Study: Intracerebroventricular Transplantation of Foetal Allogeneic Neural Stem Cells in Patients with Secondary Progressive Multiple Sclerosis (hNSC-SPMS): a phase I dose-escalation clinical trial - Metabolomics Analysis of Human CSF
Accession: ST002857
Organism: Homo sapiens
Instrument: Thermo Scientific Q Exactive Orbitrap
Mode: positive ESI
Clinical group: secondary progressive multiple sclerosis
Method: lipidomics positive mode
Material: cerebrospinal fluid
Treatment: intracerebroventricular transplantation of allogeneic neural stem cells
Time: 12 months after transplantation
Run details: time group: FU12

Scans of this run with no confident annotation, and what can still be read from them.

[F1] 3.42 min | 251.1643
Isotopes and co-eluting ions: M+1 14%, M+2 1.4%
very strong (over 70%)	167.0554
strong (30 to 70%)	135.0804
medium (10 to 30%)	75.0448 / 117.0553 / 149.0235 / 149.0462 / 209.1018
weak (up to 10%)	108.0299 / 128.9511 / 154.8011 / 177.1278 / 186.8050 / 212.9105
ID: Best ion formula, uncertain: C15H23O3+. Some main peaks are unassigned, so the spectrum may be mixed.

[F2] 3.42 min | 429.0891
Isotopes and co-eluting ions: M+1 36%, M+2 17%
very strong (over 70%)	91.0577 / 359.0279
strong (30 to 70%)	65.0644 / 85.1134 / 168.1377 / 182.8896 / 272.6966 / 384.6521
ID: Likely siloxane background ion. This scan alone may not settle the call. Confidence 0.93.

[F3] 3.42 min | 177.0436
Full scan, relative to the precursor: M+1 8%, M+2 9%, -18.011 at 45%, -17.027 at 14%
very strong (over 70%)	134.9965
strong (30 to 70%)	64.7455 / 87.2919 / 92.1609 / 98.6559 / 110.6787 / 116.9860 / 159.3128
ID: Probably not a sample metabolite as such: calcium adduct ion, CaC5H13O4+. This scan alone may not settle the call. Confidence 0.94.

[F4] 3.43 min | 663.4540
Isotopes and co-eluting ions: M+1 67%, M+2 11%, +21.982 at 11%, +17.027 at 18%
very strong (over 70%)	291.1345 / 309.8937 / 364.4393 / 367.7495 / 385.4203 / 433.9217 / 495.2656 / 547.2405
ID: Composition C42H64O4P+; not identified further. This scan alone may not settle the call. Some main peaks are unassigned, so the spectrum may be mixed.

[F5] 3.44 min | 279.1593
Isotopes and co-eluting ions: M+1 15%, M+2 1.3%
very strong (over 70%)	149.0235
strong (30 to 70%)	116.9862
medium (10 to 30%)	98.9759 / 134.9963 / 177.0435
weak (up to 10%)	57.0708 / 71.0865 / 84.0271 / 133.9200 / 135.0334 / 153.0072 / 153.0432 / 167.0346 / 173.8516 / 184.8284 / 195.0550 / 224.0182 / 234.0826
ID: [M+H]+ of C16H22O4; best candidate, uncertain: MEHP, CCCCC(CC)COC(=O)c1ccccc1C(=O)O. Confidence 0.53.
Fragment ions: 167.0346 C8H7O4+; 149.0235 C8H5O3+; 71.0865 C5H11+; 57.0708 C4H9+
Structure candidates for C16H22O4 [M+H]+, most likely first: MEHP, CCCCC(CC)COC(=O)c1ccccc1C(=O)O (0.53); Dibutyl phthalate, CCCCOC(=O)c1ccccc1C(=O)OCCCC (0.08); Octyl hydrogen phthalate, CCCCCCCCOC(=O)c1ccccc1C(=O)O (0.06); Diisobutyl phthalate, CC(C)COC(=O)c1ccccc1C(=O)OCC(C)C (0.04); other (0.29)

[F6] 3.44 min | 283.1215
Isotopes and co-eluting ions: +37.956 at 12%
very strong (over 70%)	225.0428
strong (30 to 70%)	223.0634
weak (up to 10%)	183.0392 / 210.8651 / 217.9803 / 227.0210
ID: Likely siloxane background ion. Confidence 0.95.

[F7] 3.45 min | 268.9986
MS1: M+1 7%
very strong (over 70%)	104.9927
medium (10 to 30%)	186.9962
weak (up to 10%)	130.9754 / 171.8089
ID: Probably not a sample metabolite as such: salt cluster ion, C6H9O6Na4+. This scan alone may not settle the call. Confidence 0.95.

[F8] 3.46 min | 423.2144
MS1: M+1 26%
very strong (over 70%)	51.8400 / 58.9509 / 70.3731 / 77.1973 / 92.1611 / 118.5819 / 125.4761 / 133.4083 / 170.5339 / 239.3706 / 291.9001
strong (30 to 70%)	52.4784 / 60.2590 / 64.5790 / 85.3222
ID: Composition C24H32NaO5+; not identified further. Another ion of the same compound would help confirm this. Some main peaks are unassigned, so the spectrum may be mixed.

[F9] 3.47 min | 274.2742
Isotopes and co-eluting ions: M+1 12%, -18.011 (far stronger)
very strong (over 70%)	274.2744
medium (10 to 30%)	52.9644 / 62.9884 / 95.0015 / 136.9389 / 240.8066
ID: Best ion formula, uncertain: C16H36NO2+.

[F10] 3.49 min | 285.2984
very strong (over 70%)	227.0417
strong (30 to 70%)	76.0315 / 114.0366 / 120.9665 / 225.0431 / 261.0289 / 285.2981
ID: Likely siloxane background ion. This scan alone may not settle the call. Confidence 0.93. The spectrum may be mixed.

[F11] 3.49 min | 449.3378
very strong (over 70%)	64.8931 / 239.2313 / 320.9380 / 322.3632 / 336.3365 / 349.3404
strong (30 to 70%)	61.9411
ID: Best ion formula, uncertain: C26H45N2O4+. This scan alone may not settle the call. Some main peaks are unassigned, so the spectrum may be mixed. The spectrum may be mixed.

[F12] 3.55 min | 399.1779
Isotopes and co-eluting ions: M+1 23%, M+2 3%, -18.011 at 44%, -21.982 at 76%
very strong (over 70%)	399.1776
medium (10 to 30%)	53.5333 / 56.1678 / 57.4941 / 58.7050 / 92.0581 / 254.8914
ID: Best ion formula, uncertain: C21H28NaO6+. Another ion of the same compound would help confirm this. Some main peaks are unassigned, so the spectrum may be mixed.

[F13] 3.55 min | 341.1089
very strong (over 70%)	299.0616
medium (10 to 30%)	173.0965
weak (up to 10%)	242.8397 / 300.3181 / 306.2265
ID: Likely siloxane background ion. This scan alone may not settle the call. Confidence 0.93.

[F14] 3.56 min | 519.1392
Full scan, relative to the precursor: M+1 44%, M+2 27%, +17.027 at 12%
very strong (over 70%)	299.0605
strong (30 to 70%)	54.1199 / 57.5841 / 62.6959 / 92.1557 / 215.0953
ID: Likely siloxane background ion. This scan alone may not settle the call. Confidence 0.93.

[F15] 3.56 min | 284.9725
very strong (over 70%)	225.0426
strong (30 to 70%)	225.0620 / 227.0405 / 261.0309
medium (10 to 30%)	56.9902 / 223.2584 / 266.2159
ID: Likely siloxane background ion. This scan alone may not settle the call. Confidence 0.93. The spectrum may be mixed.
